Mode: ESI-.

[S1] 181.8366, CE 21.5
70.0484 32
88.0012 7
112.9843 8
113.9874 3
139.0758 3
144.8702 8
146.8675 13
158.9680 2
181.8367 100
Likely inorganic or metal-containing ion. Estimated probability 0.80. RT 1841 s.

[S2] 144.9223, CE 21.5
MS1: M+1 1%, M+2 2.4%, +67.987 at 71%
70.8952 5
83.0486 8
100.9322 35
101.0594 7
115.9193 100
Likely inorganic or metal-containing ion. Estimated probability 0.80. RT 1840 s.

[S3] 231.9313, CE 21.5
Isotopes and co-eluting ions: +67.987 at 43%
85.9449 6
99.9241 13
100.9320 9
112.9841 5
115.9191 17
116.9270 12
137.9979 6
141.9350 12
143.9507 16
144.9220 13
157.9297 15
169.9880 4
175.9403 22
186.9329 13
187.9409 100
Likely inorganic or metal-containing ion. Estimated probability 0.80. RT 1841 s.

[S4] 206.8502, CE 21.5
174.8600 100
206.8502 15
Likely inorganic or metal-containing ion. Estimated probability 0.80. RT 1839 s.

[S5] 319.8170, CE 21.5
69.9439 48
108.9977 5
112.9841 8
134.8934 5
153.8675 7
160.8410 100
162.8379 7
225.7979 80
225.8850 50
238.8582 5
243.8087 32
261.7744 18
Likely inorganic or metal-containing ion. Estimated probability 0.80. RT 1839 s.

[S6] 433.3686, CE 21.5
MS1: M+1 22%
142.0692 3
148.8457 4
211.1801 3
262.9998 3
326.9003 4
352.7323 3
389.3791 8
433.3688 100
Best ion formula, uncertain: C28H49O3-. RT 1841 s.

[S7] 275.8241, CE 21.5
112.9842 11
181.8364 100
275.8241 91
Likely inorganic or metal-containing ion. This scan alone may not settle the call. Estimated probability 0.78. RT 1840 s.

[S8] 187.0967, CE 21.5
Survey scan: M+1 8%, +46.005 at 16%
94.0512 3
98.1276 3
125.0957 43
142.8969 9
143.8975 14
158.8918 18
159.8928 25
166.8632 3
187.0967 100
Likely inorganic or metal-containing ion. This scan alone may not settle the call. Estimated probability 0.78. RT 1840 s.

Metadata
Organism: Solanum lycopersicum
Acquired on: Thermo Q Exactive Plus Orbitrap
Method: C30 reversed phase, negative mode
Extract: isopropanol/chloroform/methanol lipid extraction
Strain: Moneymaker
Material: roots
Treatment: hypoxia (48 h waterlogging)
Sample: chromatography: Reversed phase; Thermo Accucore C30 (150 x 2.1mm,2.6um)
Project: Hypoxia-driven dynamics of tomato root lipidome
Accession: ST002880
